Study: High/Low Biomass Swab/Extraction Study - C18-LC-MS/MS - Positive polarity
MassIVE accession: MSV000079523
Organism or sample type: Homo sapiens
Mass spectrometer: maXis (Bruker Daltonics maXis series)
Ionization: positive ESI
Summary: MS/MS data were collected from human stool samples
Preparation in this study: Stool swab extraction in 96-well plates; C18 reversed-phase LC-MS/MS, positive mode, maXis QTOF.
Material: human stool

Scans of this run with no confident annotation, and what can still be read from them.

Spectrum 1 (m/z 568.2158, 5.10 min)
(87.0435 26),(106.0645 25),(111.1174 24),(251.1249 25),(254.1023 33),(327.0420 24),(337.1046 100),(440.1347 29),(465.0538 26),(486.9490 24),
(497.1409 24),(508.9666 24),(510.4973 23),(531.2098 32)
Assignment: Low-mass fragments fit 111.1174 C8H15+, 87.0435 C4H7O2+.

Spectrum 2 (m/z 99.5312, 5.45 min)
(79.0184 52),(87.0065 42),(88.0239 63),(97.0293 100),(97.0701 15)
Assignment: Not annotated.

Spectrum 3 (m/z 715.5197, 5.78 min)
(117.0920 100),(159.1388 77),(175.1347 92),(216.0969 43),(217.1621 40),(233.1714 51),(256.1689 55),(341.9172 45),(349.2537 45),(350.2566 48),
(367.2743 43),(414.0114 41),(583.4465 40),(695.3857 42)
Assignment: Ion formula probably C36H75O13+. Some main peaks are unassigned, so the spectrum may be mixed.

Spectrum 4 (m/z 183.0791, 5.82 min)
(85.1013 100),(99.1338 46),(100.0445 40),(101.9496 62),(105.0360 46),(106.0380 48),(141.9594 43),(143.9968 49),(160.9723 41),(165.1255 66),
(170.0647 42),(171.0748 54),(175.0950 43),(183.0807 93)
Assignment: Mass differences fit H3PO4 to 85.1013. Low-mass fragments fit 85.1013 C6H13+.

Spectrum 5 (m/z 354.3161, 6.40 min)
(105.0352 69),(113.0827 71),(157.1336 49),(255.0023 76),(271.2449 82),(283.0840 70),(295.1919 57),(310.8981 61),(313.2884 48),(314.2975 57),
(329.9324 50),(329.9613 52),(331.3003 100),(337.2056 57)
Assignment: Ion formula probably C23H41NNa+. This ion alone may not settle the call. Some main peaks are unassigned, so the spectrum may be mixed.

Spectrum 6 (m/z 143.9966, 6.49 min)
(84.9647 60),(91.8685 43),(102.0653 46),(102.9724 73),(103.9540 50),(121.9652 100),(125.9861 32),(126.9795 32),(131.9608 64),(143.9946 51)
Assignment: Reads as inorganic or metal-containing ion. This scan alone may not settle the call.

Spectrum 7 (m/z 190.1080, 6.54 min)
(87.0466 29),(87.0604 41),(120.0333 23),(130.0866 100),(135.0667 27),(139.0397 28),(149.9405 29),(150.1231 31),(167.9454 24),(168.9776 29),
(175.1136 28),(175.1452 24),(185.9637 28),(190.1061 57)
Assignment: Mass differences fit C2H4O2 to 130.0866. Ion formula C8H16NO4+; adduct and structure open. This scan alone may not settle the call. Some main peaks are unassigned, so the spectrum may be mixed.

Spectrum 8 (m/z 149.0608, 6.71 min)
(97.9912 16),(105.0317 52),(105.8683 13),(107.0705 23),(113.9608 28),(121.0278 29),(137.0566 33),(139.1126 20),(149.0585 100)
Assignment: Ion formula probably C9H9O2+. This scan alone may not settle the call.

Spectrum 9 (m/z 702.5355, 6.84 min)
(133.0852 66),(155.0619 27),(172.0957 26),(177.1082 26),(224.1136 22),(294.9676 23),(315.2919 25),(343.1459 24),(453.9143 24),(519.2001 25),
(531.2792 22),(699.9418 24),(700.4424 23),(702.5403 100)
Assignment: Ion formula probably C35H76NO12+. This scan alone may not settle the call.

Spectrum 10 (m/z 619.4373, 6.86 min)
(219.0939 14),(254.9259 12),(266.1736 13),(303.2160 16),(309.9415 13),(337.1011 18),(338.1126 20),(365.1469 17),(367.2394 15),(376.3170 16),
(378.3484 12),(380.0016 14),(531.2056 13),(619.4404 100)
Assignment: Ion formula C31H64NaO10+; adduct and structure open. This ion alone may not settle the call. Some main peaks are unassigned, so the spectrum may be mixed.

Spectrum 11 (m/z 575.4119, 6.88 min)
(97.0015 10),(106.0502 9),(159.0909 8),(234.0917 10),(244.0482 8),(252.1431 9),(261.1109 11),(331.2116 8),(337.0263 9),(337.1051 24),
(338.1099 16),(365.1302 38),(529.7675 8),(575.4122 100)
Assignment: Ion formula C29H60NaO9+; adduct and structure open. This ion alone may not settle the call.

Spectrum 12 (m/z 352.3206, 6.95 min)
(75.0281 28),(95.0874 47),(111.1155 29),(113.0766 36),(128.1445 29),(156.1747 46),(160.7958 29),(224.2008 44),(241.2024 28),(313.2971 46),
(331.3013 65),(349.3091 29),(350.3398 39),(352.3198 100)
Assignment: Ion formula probably C22H42NO2+. This scan alone may not settle the call. Some main peaks are unassigned, so the spectrum may be mixed.

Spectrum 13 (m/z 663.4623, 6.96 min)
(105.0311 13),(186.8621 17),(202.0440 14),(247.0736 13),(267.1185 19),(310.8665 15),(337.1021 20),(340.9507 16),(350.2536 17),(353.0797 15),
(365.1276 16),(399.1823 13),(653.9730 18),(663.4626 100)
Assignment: Ion formula probably C33H68NaO11+. This ion alone may not settle the call.

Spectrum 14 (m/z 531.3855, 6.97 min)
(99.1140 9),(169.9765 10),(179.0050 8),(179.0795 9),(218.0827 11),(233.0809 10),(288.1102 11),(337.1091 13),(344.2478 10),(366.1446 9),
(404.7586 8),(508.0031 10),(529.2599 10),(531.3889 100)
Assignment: Ion formula probably C27H56NaO8+. This ion alone may not settle the call.

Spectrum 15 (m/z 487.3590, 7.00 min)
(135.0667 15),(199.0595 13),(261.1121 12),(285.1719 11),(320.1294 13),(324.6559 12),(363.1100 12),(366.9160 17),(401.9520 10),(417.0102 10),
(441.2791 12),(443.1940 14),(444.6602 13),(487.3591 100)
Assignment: Ion formula probably C25H52NaO7+. This ion alone may not settle the call. Some main peaks are unassigned, so the spectrum may be mixed.

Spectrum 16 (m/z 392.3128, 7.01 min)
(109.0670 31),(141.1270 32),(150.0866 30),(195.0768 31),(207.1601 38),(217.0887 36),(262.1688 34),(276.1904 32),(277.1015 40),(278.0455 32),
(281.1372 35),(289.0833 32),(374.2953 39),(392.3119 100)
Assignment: Ion formula C22H43NNaO3+; adduct and structure open. This ion alone may not settle the call. Some main peaks are unassigned, so the spectrum may be mixed.

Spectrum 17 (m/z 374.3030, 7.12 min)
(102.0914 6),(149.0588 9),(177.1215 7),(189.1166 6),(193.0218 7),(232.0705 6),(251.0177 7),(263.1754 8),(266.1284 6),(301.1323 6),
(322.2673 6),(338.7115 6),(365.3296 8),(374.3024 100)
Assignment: Ion formula probably C22H41NNaO2+. This ion alone may not settle the call.

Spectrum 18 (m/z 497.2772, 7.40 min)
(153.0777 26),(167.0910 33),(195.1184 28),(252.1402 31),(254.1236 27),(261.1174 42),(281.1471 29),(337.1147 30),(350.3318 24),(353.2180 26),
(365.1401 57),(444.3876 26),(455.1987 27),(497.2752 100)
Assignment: No annotation.

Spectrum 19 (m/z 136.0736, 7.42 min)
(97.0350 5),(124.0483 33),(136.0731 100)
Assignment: Ion formula probably C6H11NNaO+. This scan alone may not settle the call.

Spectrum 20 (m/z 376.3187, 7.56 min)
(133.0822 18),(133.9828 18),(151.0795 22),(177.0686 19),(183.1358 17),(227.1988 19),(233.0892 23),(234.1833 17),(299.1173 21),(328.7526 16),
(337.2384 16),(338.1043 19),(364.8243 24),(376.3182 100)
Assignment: No confident match or formula.

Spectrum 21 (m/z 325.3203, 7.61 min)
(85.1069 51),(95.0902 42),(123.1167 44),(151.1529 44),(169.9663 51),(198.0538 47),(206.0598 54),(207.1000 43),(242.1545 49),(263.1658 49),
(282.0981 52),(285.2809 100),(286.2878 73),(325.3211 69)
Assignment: Unassigned.

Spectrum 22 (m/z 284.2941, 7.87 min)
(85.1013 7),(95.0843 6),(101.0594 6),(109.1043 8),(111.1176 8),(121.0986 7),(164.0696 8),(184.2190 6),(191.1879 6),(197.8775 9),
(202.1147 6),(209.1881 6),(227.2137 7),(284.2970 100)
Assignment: Ion formula probably C18H38NO+. This scan alone may not settle the call.

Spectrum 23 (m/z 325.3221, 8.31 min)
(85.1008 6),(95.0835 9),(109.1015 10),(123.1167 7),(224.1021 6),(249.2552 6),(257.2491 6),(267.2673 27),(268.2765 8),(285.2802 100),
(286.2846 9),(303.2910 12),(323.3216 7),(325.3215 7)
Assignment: Low-mass fragments fit 109.1015 C8H13+, 85.1008 C6H13+.

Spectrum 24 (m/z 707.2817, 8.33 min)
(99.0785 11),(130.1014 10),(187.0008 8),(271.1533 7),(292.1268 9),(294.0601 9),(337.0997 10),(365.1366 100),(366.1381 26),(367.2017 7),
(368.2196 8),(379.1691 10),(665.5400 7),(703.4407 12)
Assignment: Tentatively Di(propylene glycol) dibenzoate, CC(COCC(C)OC(=O)c1ccccc1)OC(=O)c1ccccc1 (C20H22O5, [2M+Na]+). This ion alone may not settle the call.

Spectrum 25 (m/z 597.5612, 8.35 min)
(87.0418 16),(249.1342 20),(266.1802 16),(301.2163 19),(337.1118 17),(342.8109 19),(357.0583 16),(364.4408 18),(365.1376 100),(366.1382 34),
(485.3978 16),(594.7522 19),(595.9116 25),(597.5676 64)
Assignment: Unassigned.

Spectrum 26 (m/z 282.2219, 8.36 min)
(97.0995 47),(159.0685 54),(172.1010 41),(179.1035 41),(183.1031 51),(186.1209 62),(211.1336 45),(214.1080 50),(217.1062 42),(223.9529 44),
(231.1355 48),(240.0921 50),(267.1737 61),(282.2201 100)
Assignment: Ion formula probably C20H28N+. Some main peaks are unassigned, so the spectrum may be mixed.

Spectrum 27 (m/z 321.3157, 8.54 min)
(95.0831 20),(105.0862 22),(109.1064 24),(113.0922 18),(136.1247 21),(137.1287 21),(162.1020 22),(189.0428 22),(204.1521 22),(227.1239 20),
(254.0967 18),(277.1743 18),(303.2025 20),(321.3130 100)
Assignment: Ion formula probably C22H41O+. This ion alone may not settle the call. Some main peaks are unassigned, so the spectrum may be mixed.

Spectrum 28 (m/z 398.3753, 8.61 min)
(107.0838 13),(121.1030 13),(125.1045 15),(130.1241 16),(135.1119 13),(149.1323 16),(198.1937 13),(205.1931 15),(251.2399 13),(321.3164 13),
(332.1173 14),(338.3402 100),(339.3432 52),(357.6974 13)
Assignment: Low-mass fragments fit 135.1119 C5H15N2O2+, 130.1241 C7H16NO+.

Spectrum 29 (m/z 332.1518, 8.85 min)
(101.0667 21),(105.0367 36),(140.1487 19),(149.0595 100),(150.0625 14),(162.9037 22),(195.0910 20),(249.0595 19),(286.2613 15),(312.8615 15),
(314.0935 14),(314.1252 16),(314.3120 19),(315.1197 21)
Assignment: Ion formula probably C18H22NO5+. This scan alone may not settle the call. Some main peaks are unassigned, so the spectrum may be mixed.
